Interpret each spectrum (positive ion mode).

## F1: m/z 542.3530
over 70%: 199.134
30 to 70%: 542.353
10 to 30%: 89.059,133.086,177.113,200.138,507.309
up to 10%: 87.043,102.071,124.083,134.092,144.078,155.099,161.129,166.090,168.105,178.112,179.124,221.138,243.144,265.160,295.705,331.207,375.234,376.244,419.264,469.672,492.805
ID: Best ion formula, uncertain: C25H52NO11+. This scan alone may not settle the call. (p = 0.81). Eluted at 242 s.
Annotated peaks: 87.043 C4H7O2+; 89.059 C4H9O2+; 199.134 C11H19O3+; 542.353 C25H52NO11+ precursor

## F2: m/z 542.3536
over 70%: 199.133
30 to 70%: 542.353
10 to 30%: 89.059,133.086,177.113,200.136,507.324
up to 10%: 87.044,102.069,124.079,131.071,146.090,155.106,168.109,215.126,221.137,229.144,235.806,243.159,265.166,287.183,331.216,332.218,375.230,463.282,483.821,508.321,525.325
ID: Best ion formula, uncertain: C25H52NO11+. (p = 0.70). Eluted at 243 s.
Annotated peaks: 89.059 C4H9O2+; 199.133 C11H19O3+; 221.137 C10H21O5+; 229.144 C12H21O4+; 542.353 C25H52NO11+ precursor

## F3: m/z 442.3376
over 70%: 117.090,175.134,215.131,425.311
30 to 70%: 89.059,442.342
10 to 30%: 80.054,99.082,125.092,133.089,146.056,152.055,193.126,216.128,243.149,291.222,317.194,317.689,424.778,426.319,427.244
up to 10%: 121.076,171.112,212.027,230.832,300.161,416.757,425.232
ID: [M+NH4]+ of C21H44O8; a weak lead is PPG (7), CC(O)COC(C)COC(C)COC(C)COC(C)COC(C)COC(C)CO or something close to it. Class: Organooxygen compounds. (p = 0.65). Eluted at 243 s.
Structure candidates for C21H44O8 [M+NH4]+, most likely first: PPG (7), CC(O)COC(C)COC(C)COC(C)COC(C)COC(C)COC(C)CO: 44%; CC(O)COCC(C)OCC(C)OCC(C)OCC(C)OCC(C)OCC(C)O: 4%; CCCOCCOCCOCCOCCOCCOCCOCCOCC(C)C: 3%; not listed: 49%
Annotated peaks: 89.059 C4H9O2+; 117.090 C6H13O2+; 152.055 C4H10NO5+; 175.134 C9H19O3+; 425.311 C21H45O8+ (loss of NH3); 442.342 C21H48NO8+ precursor

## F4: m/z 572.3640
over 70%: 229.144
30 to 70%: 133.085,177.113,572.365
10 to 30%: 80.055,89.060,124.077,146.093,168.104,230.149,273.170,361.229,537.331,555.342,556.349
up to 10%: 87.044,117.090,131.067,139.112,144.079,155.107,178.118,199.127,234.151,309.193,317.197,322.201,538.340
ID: Best ion formula, uncertain: C26H54NO12+. This scan alone may not settle the call. (p = 0.82). Eluted at 243 s.
Annotated peaks: 87.044 C4H7O2+; 89.060 C4H9O2+; 117.090 C6H13O2+; 139.112 C9H15O+; 155.107 C9H15O2+; 229.144 C12H21O4+; 273.170 C14H25O5+; 572.365 C26H54NO12+ precursor

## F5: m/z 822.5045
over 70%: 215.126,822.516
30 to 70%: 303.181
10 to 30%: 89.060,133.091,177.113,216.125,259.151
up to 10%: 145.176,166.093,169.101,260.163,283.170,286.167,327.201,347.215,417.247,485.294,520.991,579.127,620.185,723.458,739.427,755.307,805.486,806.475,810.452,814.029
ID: Likely formula C37H72O18 ([M+NH4]+, ion C37H76NO18+). This scan alone may not settle the call. (p = 0.86). Eluted at 243 s.
Structure candidates for C37H72O18 [M+NH4]+, most likely first: O=C(O)CCCCCCCC(=O)OCCOCCOCCOCCOCCOCCOCCOCCOCCOCCOCCOCCOCCOCCO (in silico): 16%; not listed: 84%
Annotated peaks: 89.060 C4H9O2+; 169.101 C13H13+; 215.126 C11H19O4+; 260.163 C16H22NO2+; 283.170 C19H23O2+; 303.181 C15H27O6+; 327.201 C14H31O8+; 417.247 C21H37O8+; 485.294 C22H45O11+; 739.427 C32H67O18+ (loss of C5H9N); 806.475 C36H72NO18+ (loss of CH4)

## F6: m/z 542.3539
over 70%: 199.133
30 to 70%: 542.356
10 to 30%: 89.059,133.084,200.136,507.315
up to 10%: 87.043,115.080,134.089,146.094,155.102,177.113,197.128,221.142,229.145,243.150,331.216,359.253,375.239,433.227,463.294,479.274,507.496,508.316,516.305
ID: Best ion formula, uncertain: C25H52NO11+. (p = 0.70). Eluted at 244 s.
Annotated peaks: 89.059 C4H9O2+; 199.133 C11H19O3+; 507.315 C25H47O10+ (loss of H2O + NH3); 542.356 C25H52NO11+ precursor

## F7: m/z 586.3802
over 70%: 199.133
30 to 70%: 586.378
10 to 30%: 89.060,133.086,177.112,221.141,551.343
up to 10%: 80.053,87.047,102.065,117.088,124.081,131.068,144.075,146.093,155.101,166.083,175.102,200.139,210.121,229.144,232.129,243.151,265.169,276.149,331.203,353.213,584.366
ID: Likely formula C27H52O12 ([M+NH4]+, ion C27H56NO12+). This scan alone may not settle the call. (p = 0.73). Eluted at 244 s.
Annotated peaks: 89.060 C4H9O2+; 199.133 C11H19O3+; 221.141 C13H19NO2+•; 551.343 C27H51O11+ (loss of H2O + NH3); 586.378 C27H56NO12+ precursor

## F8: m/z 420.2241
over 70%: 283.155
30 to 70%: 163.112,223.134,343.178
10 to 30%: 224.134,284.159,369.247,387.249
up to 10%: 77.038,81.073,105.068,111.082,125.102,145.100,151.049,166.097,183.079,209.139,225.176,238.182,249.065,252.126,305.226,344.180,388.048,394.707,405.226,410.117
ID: Best ion formula, uncertain: C19H34NO9+. This scan alone may not settle the call. (p = 0.78). Eluted at 245 s.
Annotated peaks: 77.038 C6H5+; 163.112 C11H15O+; 209.139 C9H21O5+; 223.134 C16H17N+•; 283.155 C18H21NO2+•

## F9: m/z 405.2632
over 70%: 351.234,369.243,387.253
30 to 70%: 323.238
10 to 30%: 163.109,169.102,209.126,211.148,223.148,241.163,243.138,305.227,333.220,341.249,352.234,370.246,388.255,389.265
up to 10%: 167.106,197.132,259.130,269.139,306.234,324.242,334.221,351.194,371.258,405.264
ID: Likely formula C24H36O5 ([M+H]+, ion C24H37O5+). This scan alone may not settle the call. (p = 0.75). Eluted at 245 s.
Structure candidates for C24H36O5 [M+H]+, most likely first: 2beta,3beta-Dihydroxy-6-oxo-5alpha-chol-7-en-24-oic acid, CC(CCC(=O)O)C1CCC2C3=CC(=O)C4CC(O)C(O)CC4(C)C3CCC21C: 13%; 3alpha,12alpha-Dihydroxy-6-oxo-5beta-chol-7-en-24-oic Acid, CC(CCC(=O)O)C1CCC2C3=CC(=O)C4CC(O)CCC4(C)C3CC(O)C21C: 8%; 3alpha-Hydroxy-1,7-dioxo-5beta-cholan-24-oic Acid, CC(CCC(=O)O)C1CCC2C3C(=O)CC4CC(O)CC(=O)C4(C)C3CCC12C: 5%; 7beta-hydroxy-3,12-dioxo-5beta-cholan-24-oate, CC(CCC(=O)O)C1CCC2C3C(O)CC4CC(=O)CCC4(C)C3CC(=O)C12C: 4%; not listed: 70%
Annotated peaks: 167.106 C10H15O2+; 197.132 C15H17+; 211.148 C16H19+; 243.138 C16H19O2+; 269.139 C14H21O5+; 305.227 C23H29+; 323.238 C23H31O+ (loss of CH6O4); 333.220 C24H29O+ (loss of H8O4); 369.243 C24H33O3+ (loss of 2 H2O); 387.253 C24H35O4+ (loss of H2O); 405.264 C24H37O5+ precursor

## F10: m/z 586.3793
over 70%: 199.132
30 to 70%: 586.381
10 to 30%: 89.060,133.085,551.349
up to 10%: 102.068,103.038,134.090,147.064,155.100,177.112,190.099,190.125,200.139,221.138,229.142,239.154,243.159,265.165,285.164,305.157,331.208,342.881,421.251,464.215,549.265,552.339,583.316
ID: Likely formula C27H52O12 ([M+NH4]+, ion C27H56NO12+). This scan alone may not settle the call. (p = 0.75). Eluted at 245 s.
Annotated peaks: 89.060 C4H9O2+; 199.132 C11H19O3+; 229.142 C12H21O4+; 243.159 C13H23O4+; 552.339 C26H50NO11+ (loss of CH6O); 586.381 C27H56NO12+ precursor

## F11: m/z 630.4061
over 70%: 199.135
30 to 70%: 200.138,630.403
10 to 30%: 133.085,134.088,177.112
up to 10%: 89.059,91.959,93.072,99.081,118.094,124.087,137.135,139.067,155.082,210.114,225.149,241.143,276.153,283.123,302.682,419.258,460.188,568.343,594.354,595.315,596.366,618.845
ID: Best ion formula, uncertain: C29H60NO13+. This scan alone may not settle the call. (p = 0.86). Eluted at 246 s.
Annotated peaks: 89.059 C4H9O2+; 199.135 C14H17N+•; 225.149 C13H21O3+; 241.143 C13H21O4+; 596.366 C28H54NO12+ (loss of CH6O); 630.403 C29H60NO13+ precursor

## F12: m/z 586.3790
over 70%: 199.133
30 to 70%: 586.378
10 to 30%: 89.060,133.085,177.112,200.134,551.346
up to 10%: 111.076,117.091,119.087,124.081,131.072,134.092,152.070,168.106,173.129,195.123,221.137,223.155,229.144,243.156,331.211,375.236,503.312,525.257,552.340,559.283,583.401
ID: Likely formula C27H52O12 ([M+NH4]+, ion C27H56NO12+). This scan alone may not settle the call. (p = 0.75). Eluted at 246 s.
Annotated peaks: 89.060 C4H9O2+; 199.133 C11H19O3+; 586.378 C27H56NO12+ precursor

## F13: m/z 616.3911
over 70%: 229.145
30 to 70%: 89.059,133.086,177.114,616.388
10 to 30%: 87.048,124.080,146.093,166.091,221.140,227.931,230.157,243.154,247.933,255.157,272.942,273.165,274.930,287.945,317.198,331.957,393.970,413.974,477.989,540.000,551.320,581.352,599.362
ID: Composition C28H58NO13+; not identified further. This scan alone may not settle the call. (p = 0.95). Eluted at 246 s.
Annotated peaks: 89.059 C4H9O2+; 221.140 C13H19NO2+•; 229.145 C15H19NO+•; 317.198 C19H27NO3+•; 581.352 C28H53O12+ (loss of H2O + NH3); 599.362 C28H55O13+ (loss of NH3); 616.388 C28H58NO13+ precursor

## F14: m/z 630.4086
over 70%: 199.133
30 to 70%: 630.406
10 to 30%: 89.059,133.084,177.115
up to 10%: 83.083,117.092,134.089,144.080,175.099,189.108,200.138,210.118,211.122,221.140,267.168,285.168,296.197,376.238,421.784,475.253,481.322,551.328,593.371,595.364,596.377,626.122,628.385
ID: Likely formula C29H56O13 ([M+NH4]+, ion C29H60NO13+). (p = 0.79). Eluted at 246 s.
Annotated peaks: 89.059 C4H9O2+; 117.092 C6H13O2+; 199.133 C11H19O3+; 285.168 C15H25O5+; 630.406 C29H60NO13+ precursor

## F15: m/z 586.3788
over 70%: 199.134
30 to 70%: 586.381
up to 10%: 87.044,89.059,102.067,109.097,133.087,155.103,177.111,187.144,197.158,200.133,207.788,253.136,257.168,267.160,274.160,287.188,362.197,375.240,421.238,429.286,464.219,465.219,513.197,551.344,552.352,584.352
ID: Best ion formula, uncertain: C27H56NO12+. (p = 0.83). Eluted at 247 s.
Annotated peaks: 89.059 C4H9O2+; 199.134 C14H17N+•; 551.344 C27H51O11+ (loss of H2O + NH3); 586.381 C27H56NO12+ precursor

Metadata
Species: Homo sapiens
Acquired on: maXis impact HD
Material: stool (fecal swab)
Method: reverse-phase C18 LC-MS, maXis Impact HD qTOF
Extract: 90% ethanol-water
Title: American Gut Phase 1 - Metabolomics
